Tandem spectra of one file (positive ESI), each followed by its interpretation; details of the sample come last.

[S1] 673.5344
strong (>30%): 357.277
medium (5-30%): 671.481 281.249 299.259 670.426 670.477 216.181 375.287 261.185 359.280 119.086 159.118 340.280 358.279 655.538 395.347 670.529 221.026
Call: Tentative composition C40H74NaO6+. This ion alone may not settle the call. (p = 0.50). Observed at 12.0 min.

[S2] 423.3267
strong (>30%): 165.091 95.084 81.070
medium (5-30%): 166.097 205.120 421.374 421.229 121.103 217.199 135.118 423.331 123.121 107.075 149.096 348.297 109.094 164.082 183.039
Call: Tentative composition C29H43O2+. This scan alone may not settle the call. Observed at 12.1 min.

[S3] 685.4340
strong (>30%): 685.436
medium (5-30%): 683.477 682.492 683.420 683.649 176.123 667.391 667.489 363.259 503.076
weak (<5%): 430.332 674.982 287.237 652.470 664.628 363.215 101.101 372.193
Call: Tentative composition C42H63NaO4P+. This ion alone may not settle the call. Observed at 12.2 min.

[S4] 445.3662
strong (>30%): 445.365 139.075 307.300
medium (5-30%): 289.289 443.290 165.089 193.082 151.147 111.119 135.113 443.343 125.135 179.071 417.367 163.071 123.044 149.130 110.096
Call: Composition C29H49O3+; not identified further. This scan alone may not settle the call. Observed at 12.3 min.

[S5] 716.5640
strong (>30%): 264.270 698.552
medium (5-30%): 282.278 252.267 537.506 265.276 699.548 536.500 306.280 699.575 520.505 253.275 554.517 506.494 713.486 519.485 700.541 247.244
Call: Neutral losses: H2O to 698.552, C6H12O6 to 536.500. Main product ions: 554.517 C34H68NO4+, 306.280 C20H36NO+, 264.270 C18H34N+. Tentative composition C40H78NO9+. Observed at 12.3 min.

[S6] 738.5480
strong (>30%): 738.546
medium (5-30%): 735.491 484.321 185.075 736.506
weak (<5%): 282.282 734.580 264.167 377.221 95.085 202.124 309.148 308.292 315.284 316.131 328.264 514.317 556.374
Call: Composition C40H77NNaO9+; not identified further. This ion alone may not settle the call. Observed at 12.3 min.

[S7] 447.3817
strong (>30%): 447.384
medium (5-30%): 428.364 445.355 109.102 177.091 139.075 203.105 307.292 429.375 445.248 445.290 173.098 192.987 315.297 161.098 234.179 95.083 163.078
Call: Tentative composition C29H51O3+. Observed at 12.4 min.

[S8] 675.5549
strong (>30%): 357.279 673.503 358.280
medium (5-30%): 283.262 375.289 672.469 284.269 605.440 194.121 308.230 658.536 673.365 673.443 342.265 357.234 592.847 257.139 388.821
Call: Fragments: 375.289 C24H39O3+, 357.279 C24H37O2+, 257.139 C13H21O5+. Tentative composition C42H75O6+. Observed at 12.5 min.

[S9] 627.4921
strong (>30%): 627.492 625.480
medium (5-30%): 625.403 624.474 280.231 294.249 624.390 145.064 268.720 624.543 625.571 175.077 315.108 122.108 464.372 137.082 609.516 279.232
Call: Tentative composition C38H68NaO5+. This ion alone may not settle the call. Observed at 12.6 min.

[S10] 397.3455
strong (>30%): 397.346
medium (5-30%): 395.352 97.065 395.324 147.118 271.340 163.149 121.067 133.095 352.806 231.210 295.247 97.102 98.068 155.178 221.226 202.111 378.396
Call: Tentative composition C28H45O+. This scan alone may not settle the call. Observed at 12.6 min.

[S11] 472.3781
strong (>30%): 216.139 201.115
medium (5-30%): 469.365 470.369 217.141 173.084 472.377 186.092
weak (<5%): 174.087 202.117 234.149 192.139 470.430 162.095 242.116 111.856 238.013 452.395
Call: Tentative composition C30H50NO3+. (p = 0.71). Observed at 12.7 min.

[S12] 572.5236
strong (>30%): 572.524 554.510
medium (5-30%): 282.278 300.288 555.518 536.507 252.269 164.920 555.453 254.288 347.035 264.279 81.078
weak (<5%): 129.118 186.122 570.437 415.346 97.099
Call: Composition C34H70NO5+; not identified further. Observed at 12.8 min.

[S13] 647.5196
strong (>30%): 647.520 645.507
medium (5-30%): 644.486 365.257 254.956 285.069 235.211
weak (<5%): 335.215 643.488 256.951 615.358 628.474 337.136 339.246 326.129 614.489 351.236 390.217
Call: Tentative composition C38H72NaO6+. The call may need more than this one scan. Observed at 12.8 min.

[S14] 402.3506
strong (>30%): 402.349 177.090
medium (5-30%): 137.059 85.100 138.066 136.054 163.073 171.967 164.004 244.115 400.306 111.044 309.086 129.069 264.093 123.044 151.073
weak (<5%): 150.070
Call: Fragments with one fitting formula: 138.066 C6H8N3O+, 123.044 C7H7O2+. Observed at 12.8 min.

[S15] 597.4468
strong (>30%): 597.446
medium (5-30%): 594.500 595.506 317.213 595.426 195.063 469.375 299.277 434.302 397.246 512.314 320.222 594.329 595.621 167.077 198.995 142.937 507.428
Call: No confident match or formula. Observed at 12.8 min.

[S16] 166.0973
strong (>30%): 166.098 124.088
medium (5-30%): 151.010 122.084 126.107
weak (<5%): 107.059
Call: Neutral losses: C2H2O to 124.088. C8H12N3O+; most likely C8H11N3O as [M+H]+. No structure assigned. (p = 0.89). Observed at 12.9 min.
Possible structures for C8H11N3O [M+H]+ (probability): CC(=O)Nc1nc(N)ccc1C (in silico): 10%; CC(=O)Nc1cc(C)cc(N)n1 (in silico): 4%; CC(=O)Nc1ccc(C)c(N)n1 (in silico): 4%; something else: 82%

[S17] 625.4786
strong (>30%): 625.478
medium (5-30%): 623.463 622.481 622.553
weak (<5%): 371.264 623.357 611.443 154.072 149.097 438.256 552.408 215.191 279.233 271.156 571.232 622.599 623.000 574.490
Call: Tentative composition C38H66NaO5+. This ion alone may not settle the call. Observed at 12.9 min.

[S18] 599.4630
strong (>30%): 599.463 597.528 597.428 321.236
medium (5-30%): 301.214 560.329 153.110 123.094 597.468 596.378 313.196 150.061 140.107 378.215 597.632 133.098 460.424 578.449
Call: Fragments with one fitting formula: 140.107 C8H14NO+. Observed at 12.9 min.

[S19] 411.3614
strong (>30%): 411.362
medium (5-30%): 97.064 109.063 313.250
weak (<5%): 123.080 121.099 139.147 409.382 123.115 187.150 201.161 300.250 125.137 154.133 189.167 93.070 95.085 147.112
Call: Tentative composition C29H47O+. This scan alone may not settle the call. Observed at 13.0 min.

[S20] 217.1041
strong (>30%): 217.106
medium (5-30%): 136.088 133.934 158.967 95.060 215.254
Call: Likely inorganic or metal-containing ion. This scan alone may not settle the call. (p = 0.77). Observed at 13.1 min.

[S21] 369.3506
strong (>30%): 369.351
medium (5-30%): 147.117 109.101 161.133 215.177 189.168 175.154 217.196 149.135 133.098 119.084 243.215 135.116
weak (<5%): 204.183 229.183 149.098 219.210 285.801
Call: Main product ions: 219.210 C16H27+, 217.196 C16H25+, 161.133 C12H17+, 147.117 C11H15+, 135.116 C10H15+, 109.101 C8H13+. Composition C27H45+; not identified further. Observed at 13.2 min.

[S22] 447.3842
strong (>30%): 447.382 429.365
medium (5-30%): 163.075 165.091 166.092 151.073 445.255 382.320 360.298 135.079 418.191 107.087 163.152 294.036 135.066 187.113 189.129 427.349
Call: Main product ions: 165.091 C10H13O2+, 163.075 C10H11O2+. Tentative composition C29H51O3+. Observed at 13.3 min.

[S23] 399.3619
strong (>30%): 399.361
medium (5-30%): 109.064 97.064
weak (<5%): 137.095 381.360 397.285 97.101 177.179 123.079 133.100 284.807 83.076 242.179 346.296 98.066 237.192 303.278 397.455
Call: Tentative composition C28H47O+. Observed at 13.3 min.

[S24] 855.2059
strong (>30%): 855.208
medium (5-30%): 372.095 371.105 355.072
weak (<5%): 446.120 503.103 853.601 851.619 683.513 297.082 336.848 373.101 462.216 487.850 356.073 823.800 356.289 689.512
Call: Tentative composition C42H40NaO18+. This scan alone may not settle the call. Observed at 13.4 min.

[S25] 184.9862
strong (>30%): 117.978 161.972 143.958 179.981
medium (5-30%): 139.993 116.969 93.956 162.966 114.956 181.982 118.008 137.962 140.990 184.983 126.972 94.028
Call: Likely inorganic or metal-containing ion. (p = 0.80). Observed at 13.6 min.

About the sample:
Organism: Mus musculus
MS platform: maXis
Preparation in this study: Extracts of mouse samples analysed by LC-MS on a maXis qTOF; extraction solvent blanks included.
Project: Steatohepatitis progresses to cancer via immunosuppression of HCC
